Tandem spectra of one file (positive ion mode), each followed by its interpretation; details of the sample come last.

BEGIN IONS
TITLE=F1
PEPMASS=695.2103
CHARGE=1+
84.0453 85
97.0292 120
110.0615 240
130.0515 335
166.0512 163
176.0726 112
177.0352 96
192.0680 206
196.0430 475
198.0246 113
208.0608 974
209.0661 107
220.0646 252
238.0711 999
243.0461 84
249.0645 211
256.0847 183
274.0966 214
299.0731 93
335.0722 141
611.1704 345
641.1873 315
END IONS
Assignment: By mass alone: 97.0292 C5H5O2+, 84.0453 C4H6NO+. RT 1.1 min.

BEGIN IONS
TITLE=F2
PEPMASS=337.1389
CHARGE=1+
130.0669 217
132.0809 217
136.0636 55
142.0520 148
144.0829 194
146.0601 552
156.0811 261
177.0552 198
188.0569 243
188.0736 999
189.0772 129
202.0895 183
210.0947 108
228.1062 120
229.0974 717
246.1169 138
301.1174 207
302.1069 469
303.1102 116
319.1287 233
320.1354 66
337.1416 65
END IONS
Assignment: C16H21N2O6+; most likely C16H20N2O6 as [M+H]+. No structure assigned. RT 1.1 min.

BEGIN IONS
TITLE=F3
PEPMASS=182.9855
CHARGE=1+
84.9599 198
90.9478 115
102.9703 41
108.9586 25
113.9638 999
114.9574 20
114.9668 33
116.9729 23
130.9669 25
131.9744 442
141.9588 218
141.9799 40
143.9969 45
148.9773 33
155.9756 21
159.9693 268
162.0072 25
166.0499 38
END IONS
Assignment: Likely inorganic or metal-containing ion. RT 1.1 min.

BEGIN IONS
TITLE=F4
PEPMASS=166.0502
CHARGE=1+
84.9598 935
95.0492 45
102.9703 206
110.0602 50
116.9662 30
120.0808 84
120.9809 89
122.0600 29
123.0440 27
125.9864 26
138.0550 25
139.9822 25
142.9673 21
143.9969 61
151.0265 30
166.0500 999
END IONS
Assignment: Likely calcium adduct ion: CaC2H12N3O3+. RT 1.1 min.

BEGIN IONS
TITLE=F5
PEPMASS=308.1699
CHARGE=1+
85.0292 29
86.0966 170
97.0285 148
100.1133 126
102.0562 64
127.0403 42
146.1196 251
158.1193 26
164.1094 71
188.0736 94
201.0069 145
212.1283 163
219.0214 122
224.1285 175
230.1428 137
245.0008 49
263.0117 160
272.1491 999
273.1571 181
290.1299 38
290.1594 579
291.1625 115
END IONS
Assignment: Ion formula probably C13H26NO7+. This scan alone may not settle the call. RT 1.1 min.
Assigned peaks: 290.1594: C13H24NO6+ loss of H2O | 272.1491: C13H22NO5+ loss of 2 H2O | 224.1285: C12H18NO3+ loss of CH8O4 | 212.1283: C11H18NO3+ loss of C2H8O4 | 97.0285: C5H5O2+ | 86.0966: C5H12N+

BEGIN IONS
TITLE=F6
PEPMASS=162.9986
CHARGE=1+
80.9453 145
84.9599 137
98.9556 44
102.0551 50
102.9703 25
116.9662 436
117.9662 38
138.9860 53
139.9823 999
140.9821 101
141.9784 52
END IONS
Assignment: Likely inorganic or metal-containing ion. RT 1.1 min.

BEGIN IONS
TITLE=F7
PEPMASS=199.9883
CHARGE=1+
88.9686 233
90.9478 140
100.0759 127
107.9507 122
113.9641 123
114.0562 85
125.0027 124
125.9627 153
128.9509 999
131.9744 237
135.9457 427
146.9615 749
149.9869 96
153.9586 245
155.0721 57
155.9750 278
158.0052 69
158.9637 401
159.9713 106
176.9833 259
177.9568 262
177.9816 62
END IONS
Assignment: Likely inorganic or metal-containing ion. RT 1.1 min.

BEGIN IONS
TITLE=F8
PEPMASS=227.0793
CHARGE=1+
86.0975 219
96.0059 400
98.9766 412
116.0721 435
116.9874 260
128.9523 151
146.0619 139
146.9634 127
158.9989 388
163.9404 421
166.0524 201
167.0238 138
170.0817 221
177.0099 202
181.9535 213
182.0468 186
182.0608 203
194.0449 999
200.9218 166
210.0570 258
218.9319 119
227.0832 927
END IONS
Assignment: By mass alone: 170.0817 C8H12NO3+. RT 1.1 min.

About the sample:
Sample origin: Zea mays
MS platform: Q-Exactive
Study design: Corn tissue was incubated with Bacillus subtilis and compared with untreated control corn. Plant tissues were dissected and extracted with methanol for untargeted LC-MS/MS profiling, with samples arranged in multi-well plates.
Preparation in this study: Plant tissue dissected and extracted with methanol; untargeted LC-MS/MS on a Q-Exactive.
Treatment: untreated control
Material: corn plant tissue
Extract: methanol
Data set: Corn-Bacillus Interaction V
Accession: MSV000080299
